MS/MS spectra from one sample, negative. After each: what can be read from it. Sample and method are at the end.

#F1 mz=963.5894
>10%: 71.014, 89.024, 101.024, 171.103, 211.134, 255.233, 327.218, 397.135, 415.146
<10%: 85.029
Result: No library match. Formula: undetermined. Low-mass fragments fit 101.024 C4H5O3-, 89.024 C3H5O3-, 85.029 C4H5O2-, 71.014 C3H3O2-. Energy setting: 27.5.

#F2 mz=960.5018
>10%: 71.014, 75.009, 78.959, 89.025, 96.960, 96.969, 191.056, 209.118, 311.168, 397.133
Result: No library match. Formula: undetermined. Low-mass fragments fit 89.025 C3H5O3-, 75.009 C2H3O3-, 71.014 C3H3O2-. Energy setting: 27.5.

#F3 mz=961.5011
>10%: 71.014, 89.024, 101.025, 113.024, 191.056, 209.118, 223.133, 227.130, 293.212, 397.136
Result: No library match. Formula: undetermined. Low-mass fragments fit 113.024 C5H5O3-, 101.025 C4H5O3-, 89.024 C3H5O3-, 71.014 C3H3O2-. Energy setting: 27.5.

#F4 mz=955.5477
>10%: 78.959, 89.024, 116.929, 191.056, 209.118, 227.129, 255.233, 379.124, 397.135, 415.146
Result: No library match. Formula: undetermined. Low-mass fragments fit 89.024 C3H5O3-. Energy setting: 27.5.

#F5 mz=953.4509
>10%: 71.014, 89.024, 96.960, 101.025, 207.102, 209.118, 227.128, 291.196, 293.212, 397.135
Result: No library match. Formula: undetermined. Low-mass fragments fit 101.025 C4H5O3-, 89.024 C3H5O3-, 71.014 C3H3O2-. Energy setting: 27.5.

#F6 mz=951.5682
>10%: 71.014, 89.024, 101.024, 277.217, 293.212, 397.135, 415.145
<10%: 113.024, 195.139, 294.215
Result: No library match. Formula: undetermined. Low-mass fragments fit 113.024 C5H5O3-, 101.024 C4H5O3-, 89.024 C3H5O3-, 71.014 C3H3O2-. Energy setting: 27.5.

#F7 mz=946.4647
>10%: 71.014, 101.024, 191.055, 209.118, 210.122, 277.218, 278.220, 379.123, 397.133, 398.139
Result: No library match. Formula: undetermined. Low-mass fragments fit 101.024 C4H5O3-, 71.014 C3H3O2-. Energy setting: 27.5.

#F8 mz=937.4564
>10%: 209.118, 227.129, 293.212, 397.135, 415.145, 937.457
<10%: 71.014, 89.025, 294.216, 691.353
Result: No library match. Formula: undetermined. Low-mass fragments fit 89.025 C3H5O3-, 71.014 C3H3O2-. Energy setting: 27.5.

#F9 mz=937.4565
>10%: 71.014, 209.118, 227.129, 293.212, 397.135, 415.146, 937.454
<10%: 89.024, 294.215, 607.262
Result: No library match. Formula: undetermined. Low-mass fragments fit 89.024 C3H5O3-, 71.014 C3H3O2-. Energy setting: 27.5.

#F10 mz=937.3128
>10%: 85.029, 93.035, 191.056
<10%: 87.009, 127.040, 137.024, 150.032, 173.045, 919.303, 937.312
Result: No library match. Formula: undetermined. Low-mass fragments fit 93.035 C6H5O-, 85.029 C4H5O2-. Energy setting: 27.5.

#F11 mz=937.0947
>10%: 125.024 [C6H5O3-], 169.014 [C7H5O5-], 249.040 [C12H9O6-], 275.020 [C13H7O7-], 300.999, 937.096 [precursor]
<10%: 123.009, 191.056 [C7H11O6-], 229.014, 231.029 [C12H7O5-]
Result: [M-H]- of C41H30O26; a weak lead is Tellimagrandin II, O=C(OC1OC2COC(=O)c3cc(O)c(O)c(O)c3-c3c(cc(O)c(O)c3O)C(=O)OC2C(OC(=O)c2cc(O)c(O)c(O)c2)C1OC(=O)c1cc(O)c(O)c(O)c1)c1cc(O)c(O)c(O)c1 or something close to it. Energy setting: 27.5.
Candidates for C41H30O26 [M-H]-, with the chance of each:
  Tellimagrandin II, O=C(OC1OC2COC(=O)c3cc(O)c(O)c(O)c3-c3c(cc(O)c(O)c3O)C(=O)OC2C(OC(=O)c2cc(O)c(O)c(O)c2)C1OC(=O)c1cc(O)c(O)c(O)c1)c1cc(O)c(O)c(O)c1 14%
  not listed 86%

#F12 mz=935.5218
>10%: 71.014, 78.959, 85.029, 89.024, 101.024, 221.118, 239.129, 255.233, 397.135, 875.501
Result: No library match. Formula: undetermined. Precursor loses C2H4O2 to 875.501. Low-mass fragments fit 101.024 C4H5O3-, 89.024 C3H5O3-, 85.029 C4H5O2-, 71.014 C3H3O2-. Energy setting: 27.5.

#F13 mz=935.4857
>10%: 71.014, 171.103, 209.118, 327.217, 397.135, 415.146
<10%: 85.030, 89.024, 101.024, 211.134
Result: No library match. Formula: undetermined. Low-mass fragments fit 101.024 C4H5O3-, 89.024 C3H5O3-, 85.030 C4H5O2-, 71.014 C3H3O2-. Energy setting: 27.5.

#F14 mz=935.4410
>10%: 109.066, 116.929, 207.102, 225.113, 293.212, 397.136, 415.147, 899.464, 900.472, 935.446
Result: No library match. Formula: undetermined. Precursor loses HCl to 899.464. Low-mass fragments fit 109.066 C7H9O-. Energy setting: 27.5.

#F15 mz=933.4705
>10%: 71.014 [C3H3O2-], 89.024 [C3H5O3-], 171.103 [C9H15O3-], 197.118 [C11H17O3-], 201.113 [C10H17O4-], 209.118 [C12H17O3-], 225.113 [C12H17O4-], 291.197 [C18H27O3-], 309.207 [C18H29O4-], 397.135 [C15H25O12-]
Result: Tentative composition C45H73O20-. Energy setting: 27.5.

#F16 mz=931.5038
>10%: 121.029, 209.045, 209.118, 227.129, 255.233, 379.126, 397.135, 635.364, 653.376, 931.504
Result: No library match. Formula: undetermined. Energy setting: 27.5.

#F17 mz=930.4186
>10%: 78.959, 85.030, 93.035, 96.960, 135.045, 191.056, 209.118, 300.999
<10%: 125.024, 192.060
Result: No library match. Formula: undetermined. Low-mass fragments fit 125.024 C6H5O3-, 93.035 C6H5O-, 85.030 C4H5O2-. Energy setting: 27.5.

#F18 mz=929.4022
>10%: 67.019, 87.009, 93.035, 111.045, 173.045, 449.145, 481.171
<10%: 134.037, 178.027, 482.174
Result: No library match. Formula: undetermined. Low-mass fragments fit 111.045 C6H7O2-, 93.035 C6H5O-, 87.009 C3H3O3-, 67.019 C4H3O-. Energy setting: 27.5.

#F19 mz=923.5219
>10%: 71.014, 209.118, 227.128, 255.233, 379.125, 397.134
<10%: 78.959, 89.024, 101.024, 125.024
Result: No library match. Formula: undetermined. Low-mass fragments fit 101.024 C4H5O3-, 89.024 C3H5O3-, 71.014 C3H3O2-. Energy setting: 27.5.

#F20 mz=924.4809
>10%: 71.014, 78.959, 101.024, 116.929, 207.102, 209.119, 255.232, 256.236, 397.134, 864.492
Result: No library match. Formula: undetermined. Low-mass fragments fit 101.024 C4H5O3-, 71.014 C3H3O2-. Energy setting: 27.5.

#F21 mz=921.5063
>10%: 71.014 [C3H3O2-], 99.009 [C4H3O3-], 207.103 [C12H15O3-], 225.113 [C12H17O4-], 243.124 [C12H19O5-], 255.233 [C16H31O2-], 397.135 [C15H25O12-], 605.245 [C27H41O15-], 861.484 [C43H73O17- (loss of C2H4O2)], 862.487
Result: Tentative composition C45H77O19-. Energy setting: 27.5.

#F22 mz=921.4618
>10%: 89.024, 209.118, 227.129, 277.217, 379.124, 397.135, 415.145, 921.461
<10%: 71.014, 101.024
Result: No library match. Formula: undetermined. Low-mass fragments fit 101.024 C4H5O3-, 89.024 C3H5O3-, 71.014 C3H3O2-. Energy setting: 27.5.

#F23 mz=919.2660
>10%: 135.045 [C8H7O2-], 177.019 [C9H5O4-], 449.145 [C22H25O10-], 469.114 [C24H21O10-]
<10%: 93.035 [C6H5O-], 133.029 [C8H5O2-], 178.022, 179.035 [C9H7O4-], 191.056 [C7H11O6-], 352.079
Result: Tentative composition C46H47O20-. Energy setting: 27.5.

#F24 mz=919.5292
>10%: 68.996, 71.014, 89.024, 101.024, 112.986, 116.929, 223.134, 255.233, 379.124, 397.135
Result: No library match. Formula: undetermined. Low-mass fragments fit 101.024 C4H5O3-, 89.024 C3H5O3-, 71.014 C3H3O2-. Energy setting: 27.5.

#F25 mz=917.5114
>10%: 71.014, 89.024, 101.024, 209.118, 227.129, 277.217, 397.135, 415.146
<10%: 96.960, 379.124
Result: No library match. Formula: undetermined. Low-mass fragments fit 101.024 C4H5O3-, 89.024 C3H5O3-, 71.014 C3H3O2-. Energy setting: 27.5.

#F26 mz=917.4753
>10%: 71.014 [C3H3O2-], 89.024 [C3H5O3-], 101.024 [C4H5O3-], 197.118 [C11H17O3-], 209.118 [C12H17O3-], 227.129 [C12H19O4-], 291.196 [C18H27O3-], 309.207 [C18H29O4-], 397.135 [C15H25O12-], 415.146 [C15H27O13-]
Result: Tentative composition C45H73O19-. Energy setting: 27.5.

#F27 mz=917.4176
>10%: 88.988 [C2HO4-], 93.035 [C6H5O-], 133.030 [C8H5O2-], 135.045 [C8H7O2-], 161.024 [C9H5O3-], 191.056 [C7H11O6-], 323.077 [C15H15O8-], 503.339 [C30H47O6-], 827.422 [C45H63O14- (loss of C2H2O4)], 828.425
Result: Tentative composition C47H65O18-. Energy setting: 27.5.

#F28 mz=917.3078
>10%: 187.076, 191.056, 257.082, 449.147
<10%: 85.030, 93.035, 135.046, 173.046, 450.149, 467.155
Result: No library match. Formula: undetermined. Low-mass fragments fit 93.035 C6H5O-, 85.030 C4H5O2-. Energy setting: 27.5.

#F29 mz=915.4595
>10%: 71.014 [C3H3O2-], 89.024 [C3H5O3-], 109.066 [C7H9O-], 197.118 [C11H17O3-], 207.102 [C12H15O3-], 209.118 [C12H17O3-], 225.113 [C12H17O4-], 309.207 [C18H29O4-], 397.135 [C15H25O12-], 915.460 [precursor]
Result: Tentative composition C45H71O19-. Energy setting: 27.5.

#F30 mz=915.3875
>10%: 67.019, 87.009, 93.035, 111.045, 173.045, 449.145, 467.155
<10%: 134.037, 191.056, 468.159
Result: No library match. Formula: undetermined. Low-mass fragments fit 111.045 C6H7O2-, 93.035 C6H5O-, 87.009 C3H3O3-, 67.019 C4H3O-. Energy setting: 27.5.

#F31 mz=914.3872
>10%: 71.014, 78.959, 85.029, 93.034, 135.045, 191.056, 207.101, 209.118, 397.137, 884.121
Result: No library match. Formula: undetermined. Low-mass fragments fit 93.034 C6H5O-, 85.029 C4H5O2-, 71.014 C3H3O2-. Energy setting: 27.5.

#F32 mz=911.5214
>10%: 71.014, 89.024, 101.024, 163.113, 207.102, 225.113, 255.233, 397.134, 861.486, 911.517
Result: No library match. Formula: undetermined. Low-mass fragments fit 163.113 C11H15O-, 101.024 C4H5O3-, 89.024 C3H5O3-, 71.014 C3H3O2-. Energy setting: 27.5.

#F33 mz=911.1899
>10%: 151.004, 178.999, 301.035 [C15H9O7-], 477.067 [C21H17O13-]
<10%: 107.014, 121.029 [C7H5O2-], 163.004, 255.028, 302.039, 478.071
Result: Tentative composition C42H39O23-. Class: Flavonoids. Energy setting: 27.5.

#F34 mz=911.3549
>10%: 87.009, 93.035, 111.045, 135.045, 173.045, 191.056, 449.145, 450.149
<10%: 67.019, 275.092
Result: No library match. Formula: undetermined. Low-mass fragments fit 111.045 C6H7O2-, 93.035 C6H5O-, 87.009 C3H3O3-, 67.019 C4H3O-. Energy setting: 27.5.

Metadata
Organism listed for the study: Nyssa sinensis
Acquired on: Q Exactive
Dataset: Reference metabolome of Nyssa sinensis, several tissues, redundant spectra removed
